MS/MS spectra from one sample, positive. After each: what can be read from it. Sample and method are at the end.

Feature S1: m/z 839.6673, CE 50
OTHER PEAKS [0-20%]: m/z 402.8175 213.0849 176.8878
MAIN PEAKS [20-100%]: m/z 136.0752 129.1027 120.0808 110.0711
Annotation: Fragments with one fitting formula: 136.0752 C8H10NO+, 120.0808 C8H10N+, 110.0711 C5H8N3+. The spectrum may be mixed. tR 1009 s.

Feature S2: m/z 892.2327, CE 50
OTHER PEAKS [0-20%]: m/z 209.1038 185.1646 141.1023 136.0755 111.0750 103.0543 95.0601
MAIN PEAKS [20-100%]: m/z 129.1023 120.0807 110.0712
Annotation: Fragments with one fitting formula: 141.1023 C7H13N2O+, 136.0755 C8H10NO+, 129.1023 C6H13N2O+, 120.0807 C8H10N+, 110.0712 C5H8N3+, 95.0601 C5H7N2+. The spectrum may be mixed. tR 1008 s.

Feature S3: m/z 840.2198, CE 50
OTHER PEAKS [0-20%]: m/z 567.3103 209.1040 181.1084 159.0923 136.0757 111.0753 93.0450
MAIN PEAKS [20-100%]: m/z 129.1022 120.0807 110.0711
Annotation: Fragments with one fitting formula: 136.0757 C8H10NO+, 129.1022 C6H13N2O+, 120.0807 C8H10N+, 110.0711 C5H8N3+, 93.0450 C5H5N2+. The spectrum may be mixed. tR 1010 s.

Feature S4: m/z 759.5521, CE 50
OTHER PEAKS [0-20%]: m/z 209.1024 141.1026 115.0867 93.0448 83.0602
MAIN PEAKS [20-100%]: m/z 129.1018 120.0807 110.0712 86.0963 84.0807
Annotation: Fragments with one fitting formula: 129.1018 C6H13N2O+, 120.0807 C8H10N+, 115.0867 C5H11N2O+, 110.0712 C5H8N3+, 93.0448 C5H5N2+, 86.0963 C5H12N+, 84.0807 C5H10N+, 83.0602 C4H7N2+. The spectrum may be mixed. tR 1007 s.

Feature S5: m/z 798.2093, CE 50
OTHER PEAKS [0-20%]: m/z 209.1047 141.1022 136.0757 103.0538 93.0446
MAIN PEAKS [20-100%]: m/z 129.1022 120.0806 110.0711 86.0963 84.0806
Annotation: Fragments with one fitting formula: 141.1022 C7H13N2O+, 136.0757 C8H10NO+, 129.1022 C6H13N2O+, 120.0806 C8H10N+, 110.0711 C5H8N3+, 103.0538 C8H7+, 93.0446 C5H5N2+, 86.0963 C5H12N+, 84.0806 C5H10N+. The spectrum may be mixed. tR 1009 s.

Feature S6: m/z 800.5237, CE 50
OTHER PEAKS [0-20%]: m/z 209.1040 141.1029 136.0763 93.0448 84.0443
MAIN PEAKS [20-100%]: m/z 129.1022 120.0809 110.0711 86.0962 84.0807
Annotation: Fragments with one fitting formula: 129.1022 C6H13N2O+, 120.0809 C8H10N+, 110.0711 C5H8N3+, 93.0448 C5H5N2+, 86.0962 C5H12N+, 84.0807 C5H10N+, 84.0443 C4H6NO+. The spectrum may be mixed. tR 1007 s.

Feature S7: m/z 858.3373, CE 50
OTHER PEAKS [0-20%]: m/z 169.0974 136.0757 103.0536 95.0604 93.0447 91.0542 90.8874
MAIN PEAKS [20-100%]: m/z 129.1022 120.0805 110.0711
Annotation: Fragments with one fitting formula: 169.0974 C8H13N2O2+, 136.0757 C8H10NO+, 129.1022 C6H13N2O+, 120.0805 C8H10N+, 110.0711 C5H8N3+, 95.0604 C5H7N2+, 93.0447 C5H5N2+, 91.0542 C7H7+. The spectrum may be mixed. tR 1008 s.

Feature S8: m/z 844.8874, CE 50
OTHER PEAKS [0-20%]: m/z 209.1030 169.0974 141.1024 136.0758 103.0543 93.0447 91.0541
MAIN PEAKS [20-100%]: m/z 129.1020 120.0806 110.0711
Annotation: Fragments with one fitting formula: 169.0974 C8H13N2O2+, 141.1024 C7H13N2O+, 136.0758 C8H10NO+, 129.1020 C6H13N2O+, 120.0806 C8H10N+, 110.0711 C5H8N3+, 103.0543 C8H7+, 93.0447 C5H5N2+, 91.0541 C7H7+. The spectrum may be mixed. tR 1009 s.

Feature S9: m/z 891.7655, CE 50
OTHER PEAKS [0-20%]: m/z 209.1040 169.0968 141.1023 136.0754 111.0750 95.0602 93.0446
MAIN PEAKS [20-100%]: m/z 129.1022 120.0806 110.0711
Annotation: Fragments with one fitting formula: 141.1023 C7H13N2O+, 136.0754 C8H10NO+, 129.1022 C6H13N2O+, 120.0806 C8H10N+, 110.0711 C5H8N3+, 93.0446 C5H5N2+. The spectrum may be mixed. tR 1011 s.

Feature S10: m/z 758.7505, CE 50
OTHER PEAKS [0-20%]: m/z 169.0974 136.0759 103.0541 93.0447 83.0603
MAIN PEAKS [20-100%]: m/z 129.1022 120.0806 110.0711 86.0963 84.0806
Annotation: Fragments with one fitting formula: 169.0974 C8H13N2O2+, 136.0759 C8H10NO+, 129.1022 C6H13N2O+, 120.0806 C8H10N+, 110.0711 C5H8N3+, 103.0541 C8H7+, 93.0447 C5H5N2+, 86.0963 C5H12N+, 84.0806 C5H10N+, 83.0603 C4H7N2+. Tentative formulas, best first: C49H96N3O2+ (85% of fragment height). tR 1008 s.

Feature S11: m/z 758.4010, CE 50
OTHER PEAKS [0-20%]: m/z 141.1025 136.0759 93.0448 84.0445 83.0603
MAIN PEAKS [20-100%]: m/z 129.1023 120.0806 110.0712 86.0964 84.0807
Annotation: Fragments with one fitting formula: 141.1025 C7H13N2O+, 136.0759 C8H10NO+, 129.1023 C6H13N2O+, 120.0806 C8H10N+, 110.0712 C5H8N3+, 93.0448 C5H5N2+, 86.0964 C5H12N+, 84.0807 C5H10N+, 84.0445 C4H6NO+, 83.0603 C4H7N2+. The spectrum may be mixed. tR 1010 s.

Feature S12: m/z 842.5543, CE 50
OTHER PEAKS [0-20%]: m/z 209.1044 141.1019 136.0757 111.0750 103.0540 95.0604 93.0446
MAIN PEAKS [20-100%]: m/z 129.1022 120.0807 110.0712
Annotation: Fragments with one fitting formula: 141.1019 C7H13N2O+, 136.0757 C8H10NO+, 129.1022 C6H13N2O+, 120.0807 C8H10N+, 110.0712 C5H8N3+, 103.0540 C8H7+, 93.0446 C5H5N2+. The spectrum may be mixed. tR 1010 s.

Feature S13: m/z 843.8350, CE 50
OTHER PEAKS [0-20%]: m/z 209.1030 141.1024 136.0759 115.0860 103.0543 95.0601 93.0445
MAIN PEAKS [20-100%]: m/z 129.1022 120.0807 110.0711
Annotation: Likely multiply charged ion. This ion alone may not settle the call. Estimated probability 0.90. The spectrum may be mixed. tR 1010 s.

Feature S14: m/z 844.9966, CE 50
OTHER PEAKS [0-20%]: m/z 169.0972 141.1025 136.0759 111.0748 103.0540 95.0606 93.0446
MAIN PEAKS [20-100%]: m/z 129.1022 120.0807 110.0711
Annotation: Fragments with one fitting formula: 169.0972 C8H13N2O2+, 141.1025 C7H13N2O+, 136.0759 C8H10NO+, 129.1022 C6H13N2O+, 120.0807 C8H10N+, 110.0711 C5H8N3+, 95.0606 C5H7N2+, 93.0446 C5H5N2+. The spectrum may be mixed. tR 1007 s.

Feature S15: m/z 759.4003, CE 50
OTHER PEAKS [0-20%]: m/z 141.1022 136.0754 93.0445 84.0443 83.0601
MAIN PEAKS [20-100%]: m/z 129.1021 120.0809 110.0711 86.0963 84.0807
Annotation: Fragments with one fitting formula: 141.1022 C7H13N2O+, 136.0754 C8H10NO+, 129.1021 C6H13N2O+, 120.0809 C8H10N+, 110.0711 C5H8N3+, 93.0445 C5H5N2+, 86.0963 C5H12N+, 84.0807 C5H10N+, 84.0443 C4H6NO+, 83.0601 C4H7N2+. Tentative formulas, best first: C35H59N4O14+ (88% of fragment height). The spectrum may be mixed. tR 1009 s.

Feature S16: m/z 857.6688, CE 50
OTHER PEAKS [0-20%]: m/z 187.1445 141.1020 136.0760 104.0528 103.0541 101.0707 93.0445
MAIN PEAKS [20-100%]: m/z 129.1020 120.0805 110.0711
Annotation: Fragments with one fitting formula: 141.1020 C7H13N2O+, 136.0760 C8H10NO+, 129.1020 C6H13N2O+, 120.0805 C8H10N+, 110.0711 C5H8N3+, 103.0541 C8H7+, 101.0707 C4H9N2O+, 93.0445 C5H5N2+. The spectrum may be mixed. tR 1011 s.

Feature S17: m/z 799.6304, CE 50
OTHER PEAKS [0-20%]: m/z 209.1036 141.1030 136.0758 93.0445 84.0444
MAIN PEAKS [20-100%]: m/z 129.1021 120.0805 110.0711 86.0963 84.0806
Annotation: Fragments with one fitting formula: 136.0758 C8H10NO+, 129.1021 C6H13N2O+, 120.0805 C8H10N+, 110.0711 C5H8N3+, 93.0445 C5H5N2+, 86.0963 C5H12N+, 84.0806 C5H10N+, 84.0444 C4H6NO+. The spectrum may be mixed. tR 1008 s.

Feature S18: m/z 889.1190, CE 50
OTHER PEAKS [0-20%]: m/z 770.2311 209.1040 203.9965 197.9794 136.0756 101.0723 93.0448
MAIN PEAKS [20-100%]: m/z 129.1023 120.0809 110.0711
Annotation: Fragments with one fitting formula: 136.0756 C8H10NO+, 129.1023 C6H13N2O+, 120.0809 C8H10N+, 110.0711 C5H8N3+, 93.0448 C5H5N2+. The spectrum may be mixed. tR 1009 s.

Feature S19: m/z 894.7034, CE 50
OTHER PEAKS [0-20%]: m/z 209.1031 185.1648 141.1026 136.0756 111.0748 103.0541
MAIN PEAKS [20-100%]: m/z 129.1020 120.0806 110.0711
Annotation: Fragments with one fitting formula: 136.0756 C8H10NO+, 129.1020 C6H13N2O+, 120.0806 C8H10N+, 110.0711 C5H8N3+. The spectrum may be mixed. tR 1008 s.

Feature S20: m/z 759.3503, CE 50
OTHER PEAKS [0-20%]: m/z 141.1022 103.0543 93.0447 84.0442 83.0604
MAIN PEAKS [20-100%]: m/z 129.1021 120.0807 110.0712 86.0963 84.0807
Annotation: Fragments with one fitting formula: 141.1022 C7H13N2O+, 129.1021 C6H13N2O+, 120.0807 C8H10N+, 110.0712 C5H8N3+, 103.0543 C8H7+, 93.0447 C5H5N2+, 86.0963 C5H12N+, 84.0807 C5H10N+, 84.0442 C4H6NO+, 83.0604 C4H7N2+. The spectrum may be mixed. tR 1011 s.

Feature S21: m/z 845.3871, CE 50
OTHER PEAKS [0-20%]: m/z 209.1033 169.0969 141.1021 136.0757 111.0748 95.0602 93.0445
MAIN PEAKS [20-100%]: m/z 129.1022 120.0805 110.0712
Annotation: Fragments with one fitting formula: 169.0969 C8H13N2O2+, 141.1021 C7H13N2O+, 136.0757 C8H10NO+, 129.1022 C6H13N2O+, 120.0805 C8H10N+, 110.0712 C5H8N3+, 95.0602 C5H7N2+, 93.0445 C5H5N2+. The spectrum may be mixed. tR 1008 s.

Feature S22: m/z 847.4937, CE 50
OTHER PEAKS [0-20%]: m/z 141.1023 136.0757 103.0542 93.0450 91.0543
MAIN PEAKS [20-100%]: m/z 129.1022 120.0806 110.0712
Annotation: Fragments with one fitting formula: 136.0757 C8H10NO+, 129.1022 C6H13N2O+, 120.0806 C8H10N+, 110.0712 C5H8N3+, 93.0450 C5H5N2+. The spectrum may be mixed. tR 1007 s.

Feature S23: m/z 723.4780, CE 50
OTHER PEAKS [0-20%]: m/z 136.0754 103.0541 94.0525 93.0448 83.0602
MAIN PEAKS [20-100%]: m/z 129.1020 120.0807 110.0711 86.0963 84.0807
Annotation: Fragments with one fitting formula: 136.0754 C8H10NO+, 129.1020 C6H13N2O+, 120.0807 C8H10N+, 110.0711 C5H8N3+, 103.0541 C8H7+, 93.0448 C5H5N2+, 86.0963 C5H12N+, 84.0807 C5H10N+, 83.0602 C4H7N2+. The spectrum may be mixed. tR 1010 s.

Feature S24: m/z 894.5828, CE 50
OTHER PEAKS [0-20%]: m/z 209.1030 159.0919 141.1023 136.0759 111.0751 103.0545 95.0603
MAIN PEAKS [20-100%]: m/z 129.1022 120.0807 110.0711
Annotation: Fragments with one fitting formula: 141.1023 C7H13N2O+, 136.0759 C8H10NO+, 129.1022 C6H13N2O+, 120.0807 C8H10N+, 110.0711 C5H8N3+, 103.0545 C8H7+, 95.0603 C5H7N2+. The spectrum may be mixed. tR 1011 s.

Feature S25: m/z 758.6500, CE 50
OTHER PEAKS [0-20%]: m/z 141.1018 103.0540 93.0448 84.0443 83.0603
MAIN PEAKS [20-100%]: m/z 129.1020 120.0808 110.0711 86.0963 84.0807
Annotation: Fragments with one fitting formula: 141.1018 C7H13N2O+, 129.1020 C6H13N2O+, 120.0808 C8H10N+, 110.0711 C5H8N3+, 103.0540 C8H7+, 93.0448 C5H5N2+, 86.0963 C5H12N+, 84.0807 C5H10N+, 84.0443 C4H6NO+, 83.0603 C4H7N2+. The spectrum may be mixed. tR 1009 s.

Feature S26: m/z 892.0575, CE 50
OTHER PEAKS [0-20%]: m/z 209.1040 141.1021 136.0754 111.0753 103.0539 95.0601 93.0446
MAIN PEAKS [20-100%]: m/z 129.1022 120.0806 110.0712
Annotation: Fragments with one fitting formula: 141.1021 C7H13N2O+, 136.0754 C8H10NO+, 129.1022 C6H13N2O+, 120.0806 C8H10N+, 110.0712 C5H8N3+, 95.0601 C5H7N2+, 93.0446 C5H5N2+. The spectrum may be mixed. tR 1007 s.

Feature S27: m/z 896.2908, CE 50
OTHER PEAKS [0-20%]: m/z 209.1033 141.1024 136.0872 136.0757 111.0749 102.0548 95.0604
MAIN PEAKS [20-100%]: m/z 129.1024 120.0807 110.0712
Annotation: Fragments with one fitting formula: 141.1024 C7H13N2O+, 136.0872 C7H10N3+, 136.0757 C8H10NO+, 129.1024 C6H13N2O+, 120.0807 C8H10N+, 110.0712 C5H8N3+. tR 1009 s.

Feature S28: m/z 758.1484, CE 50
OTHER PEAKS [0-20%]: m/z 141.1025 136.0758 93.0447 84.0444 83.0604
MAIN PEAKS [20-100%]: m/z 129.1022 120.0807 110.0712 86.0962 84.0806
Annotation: Fragments with one fitting formula: 141.1025 C7H13N2O+, 136.0758 C8H10NO+, 129.1022 C6H13N2O+, 120.0807 C8H10N+, 110.0712 C5H8N3+, 93.0447 C5H5N2+, 86.0962 C5H12N+, 84.0806 C5H10N+, 84.0444 C4H6NO+, 83.0604 C4H7N2+. The spectrum may be mixed. tR 1007 s.

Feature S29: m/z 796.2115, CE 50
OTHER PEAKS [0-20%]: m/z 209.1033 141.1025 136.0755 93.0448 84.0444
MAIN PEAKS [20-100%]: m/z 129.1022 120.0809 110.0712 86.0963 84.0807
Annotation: Fragments with one fitting formula: 141.1025 C7H13N2O+, 136.0755 C8H10NO+, 129.1022 C6H13N2O+, 120.0809 C8H10N+, 110.0712 C5H8N3+, 93.0448 C5H5N2+, 86.0963 C5H12N+, 84.0807 C5H10N+, 84.0444 C4H6NO+. The spectrum may be mixed. tR 1010 s.

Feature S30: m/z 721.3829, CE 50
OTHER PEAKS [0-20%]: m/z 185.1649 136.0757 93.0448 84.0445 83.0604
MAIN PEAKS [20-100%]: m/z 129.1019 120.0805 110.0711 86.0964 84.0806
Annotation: Fragments with one fitting formula: 136.0757 C8H10NO+, 129.1019 C6H13N2O+, 120.0805 C8H10N+, 110.0711 C5H8N3+, 93.0448 C5H5N2+, 86.0964 C5H12N+, 84.0806 C5H10N+, 84.0445 C4H6NO+, 83.0604 C4H7N2+. The spectrum may be mixed. tR 1009 s.

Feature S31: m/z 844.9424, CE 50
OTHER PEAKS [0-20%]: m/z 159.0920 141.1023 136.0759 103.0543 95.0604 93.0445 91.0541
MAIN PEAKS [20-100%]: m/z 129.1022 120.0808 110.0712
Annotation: Fragments with one fitting formula: 141.1023 C7H13N2O+, 136.0759 C8H10NO+, 129.1022 C6H13N2O+, 120.0808 C8H10N+, 110.0712 C5H8N3+, 95.0604 C5H7N2+, 93.0445 C5H5N2+. The spectrum may be mixed. tR 1010 s.

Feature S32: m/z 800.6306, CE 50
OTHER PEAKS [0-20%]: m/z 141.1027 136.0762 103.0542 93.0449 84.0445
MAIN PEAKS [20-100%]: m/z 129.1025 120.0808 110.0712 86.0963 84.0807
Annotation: Fragments with one fitting formula: 129.1025 C6H13N2O+, 120.0808 C8H10N+, 110.0712 C5H8N3+, 103.0542 C8H7+, 93.0449 C5H5N2+, 86.0963 C5H12N+, 84.0807 C5H10N+, 84.0445 C4H6NO+. The spectrum may be mixed. tR 1010 s.

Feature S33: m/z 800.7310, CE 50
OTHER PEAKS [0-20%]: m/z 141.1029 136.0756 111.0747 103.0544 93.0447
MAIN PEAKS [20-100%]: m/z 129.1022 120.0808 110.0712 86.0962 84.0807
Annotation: Fragments with one fitting formula: 136.0756 C8H10NO+, 129.1022 C6H13N2O+, 120.0808 C8H10N+, 110.0712 C5H8N3+, 103.0544 C8H7+, 93.0447 C5H5N2+, 86.0962 C5H12N+, 84.0807 C5H10N+. The spectrum may be mixed. tR 1008 s.

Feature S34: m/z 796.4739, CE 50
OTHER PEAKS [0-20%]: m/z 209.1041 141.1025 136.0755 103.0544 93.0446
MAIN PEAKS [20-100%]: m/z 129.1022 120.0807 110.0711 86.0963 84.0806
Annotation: Fragments with one fitting formula: 141.1025 C7H13N2O+, 136.0755 C8H10NO+, 129.1022 C6H13N2O+, 120.0807 C8H10N+, 110.0711 C5H8N3+, 103.0544 C8H7+, 93.0446 C5H5N2+, 86.0963 C5H12N+, 84.0806 C5H10N+. The spectrum may be mixed. tR 1009 s.

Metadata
Organism or sample type: Homo sapiens (uninfected)
Instrument: Thermo Orbitrap Exploris 240
Sample metadata: treatment: vehicle (DMSO); material: red blood cells; health: uninfected; time: 12 h; chromatography: HILIC; Atlantis Premier BEH Z-HILIC (100 x 2.1mm, 1.7um)
Project: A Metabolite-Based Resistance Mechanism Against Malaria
